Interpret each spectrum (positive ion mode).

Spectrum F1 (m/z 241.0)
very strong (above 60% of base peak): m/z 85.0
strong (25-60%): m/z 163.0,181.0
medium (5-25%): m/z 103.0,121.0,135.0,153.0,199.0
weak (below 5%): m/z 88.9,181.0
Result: Reads as inorganic or metal-containing ion. tR 0.9 min.

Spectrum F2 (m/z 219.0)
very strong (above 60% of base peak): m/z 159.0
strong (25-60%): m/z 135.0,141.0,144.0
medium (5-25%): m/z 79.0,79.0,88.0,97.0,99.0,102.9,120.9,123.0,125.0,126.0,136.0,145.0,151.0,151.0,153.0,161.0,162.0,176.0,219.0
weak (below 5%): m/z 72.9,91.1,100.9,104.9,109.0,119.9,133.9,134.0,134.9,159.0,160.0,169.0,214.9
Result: Reads as inorganic or metal-containing ion. A better scan would help confirm this. tR 0.9 min.

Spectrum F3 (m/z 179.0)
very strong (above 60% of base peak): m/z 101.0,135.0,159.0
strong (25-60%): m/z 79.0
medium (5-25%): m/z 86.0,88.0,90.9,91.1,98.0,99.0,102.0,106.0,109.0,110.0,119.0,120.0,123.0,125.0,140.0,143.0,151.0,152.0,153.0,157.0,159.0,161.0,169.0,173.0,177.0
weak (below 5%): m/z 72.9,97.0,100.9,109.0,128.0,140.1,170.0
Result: Reads as inorganic or metal-containing ion. A better scan would help confirm this. tR 0.9 min.

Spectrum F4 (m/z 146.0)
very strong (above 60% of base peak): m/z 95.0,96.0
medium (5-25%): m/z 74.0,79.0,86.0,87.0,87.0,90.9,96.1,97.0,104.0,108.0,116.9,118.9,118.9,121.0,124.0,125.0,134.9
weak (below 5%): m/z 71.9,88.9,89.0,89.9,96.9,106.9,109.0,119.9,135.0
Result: Reads as inorganic or metal-containing ion. A better scan would help confirm this. tR 1.0 min.

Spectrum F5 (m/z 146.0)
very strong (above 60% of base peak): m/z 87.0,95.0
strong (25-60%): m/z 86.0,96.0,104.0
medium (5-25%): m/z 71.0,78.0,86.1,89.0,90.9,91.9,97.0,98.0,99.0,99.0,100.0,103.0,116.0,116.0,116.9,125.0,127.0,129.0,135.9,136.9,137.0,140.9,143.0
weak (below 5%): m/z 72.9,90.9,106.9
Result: Reads as inorganic or metal-containing ion. A better scan would help confirm this. tR 1.0 min.

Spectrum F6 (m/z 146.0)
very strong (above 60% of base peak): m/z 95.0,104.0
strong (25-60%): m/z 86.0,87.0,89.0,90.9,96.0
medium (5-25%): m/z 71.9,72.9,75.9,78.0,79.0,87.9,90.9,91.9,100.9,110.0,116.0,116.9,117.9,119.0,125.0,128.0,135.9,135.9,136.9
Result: Reads as inorganic or metal-containing ion. A better scan would help confirm this. tR 1.1 min.

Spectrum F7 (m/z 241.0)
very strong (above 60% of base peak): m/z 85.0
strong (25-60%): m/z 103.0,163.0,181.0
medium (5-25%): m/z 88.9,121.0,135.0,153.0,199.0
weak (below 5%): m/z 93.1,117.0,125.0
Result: Reads as inorganic or metal-containing ion. tR 1.1 min.

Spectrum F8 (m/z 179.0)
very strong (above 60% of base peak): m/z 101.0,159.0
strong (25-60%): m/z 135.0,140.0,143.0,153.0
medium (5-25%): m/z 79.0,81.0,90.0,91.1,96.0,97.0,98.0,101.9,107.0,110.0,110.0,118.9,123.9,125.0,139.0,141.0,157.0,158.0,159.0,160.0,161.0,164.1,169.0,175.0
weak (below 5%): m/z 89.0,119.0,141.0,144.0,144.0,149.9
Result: Ion formula probably C4H12NaO2S2+. A better scan would help confirm this. tR 1.2 min.

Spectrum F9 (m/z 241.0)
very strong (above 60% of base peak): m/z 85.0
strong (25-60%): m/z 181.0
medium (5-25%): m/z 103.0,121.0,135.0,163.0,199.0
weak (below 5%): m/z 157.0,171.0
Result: Reads as inorganic or metal-containing ion. tR 1.2 min.

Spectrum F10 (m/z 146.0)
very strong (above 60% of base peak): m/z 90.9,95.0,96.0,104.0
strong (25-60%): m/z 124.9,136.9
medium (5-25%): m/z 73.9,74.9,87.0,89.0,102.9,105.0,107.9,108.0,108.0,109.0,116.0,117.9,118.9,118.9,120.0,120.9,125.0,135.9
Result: Reads as inorganic or metal-containing ion. A better scan would help confirm this. tR 1.3 min.

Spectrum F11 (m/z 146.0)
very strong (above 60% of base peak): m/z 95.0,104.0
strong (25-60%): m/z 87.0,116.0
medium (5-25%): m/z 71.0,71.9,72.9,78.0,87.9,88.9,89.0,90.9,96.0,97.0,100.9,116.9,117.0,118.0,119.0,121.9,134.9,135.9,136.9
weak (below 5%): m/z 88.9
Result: Reads as inorganic or metal-containing ion. A better scan would help confirm this. tR 1.3 min.

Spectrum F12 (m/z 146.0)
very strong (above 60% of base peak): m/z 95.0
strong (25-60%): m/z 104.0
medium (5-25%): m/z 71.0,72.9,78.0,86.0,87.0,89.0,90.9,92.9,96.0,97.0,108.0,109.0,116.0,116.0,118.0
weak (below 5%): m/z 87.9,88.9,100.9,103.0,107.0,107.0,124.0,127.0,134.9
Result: Reads as inorganic or metal-containing ion. A better scan would help confirm this. tR 1.3 min.

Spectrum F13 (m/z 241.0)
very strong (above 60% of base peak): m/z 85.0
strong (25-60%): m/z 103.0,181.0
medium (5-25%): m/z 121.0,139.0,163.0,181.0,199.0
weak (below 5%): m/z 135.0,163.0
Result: Reads as inorganic or metal-containing ion. tR 1.4 min.

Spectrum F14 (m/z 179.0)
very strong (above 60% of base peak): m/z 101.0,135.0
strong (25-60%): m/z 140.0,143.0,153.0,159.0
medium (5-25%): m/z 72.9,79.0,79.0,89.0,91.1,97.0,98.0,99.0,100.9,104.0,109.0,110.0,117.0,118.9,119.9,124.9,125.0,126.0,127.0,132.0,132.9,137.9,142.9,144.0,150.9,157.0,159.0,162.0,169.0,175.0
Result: Ion formula probably C4H12NaO2S2+. A better scan would help confirm this. tR 1.4 min.

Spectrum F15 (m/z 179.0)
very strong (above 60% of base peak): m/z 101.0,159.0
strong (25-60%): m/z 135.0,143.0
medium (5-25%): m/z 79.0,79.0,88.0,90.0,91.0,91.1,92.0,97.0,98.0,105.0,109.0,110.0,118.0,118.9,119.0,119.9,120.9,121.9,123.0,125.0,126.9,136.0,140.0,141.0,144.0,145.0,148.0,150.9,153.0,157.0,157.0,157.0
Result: Ion formula probably C4H12NaO2S2+. A better scan would help confirm this. tR 1.5 min.

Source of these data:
MS platform: Maxis II HD Bruker q-TOF
Run type: standard
Study: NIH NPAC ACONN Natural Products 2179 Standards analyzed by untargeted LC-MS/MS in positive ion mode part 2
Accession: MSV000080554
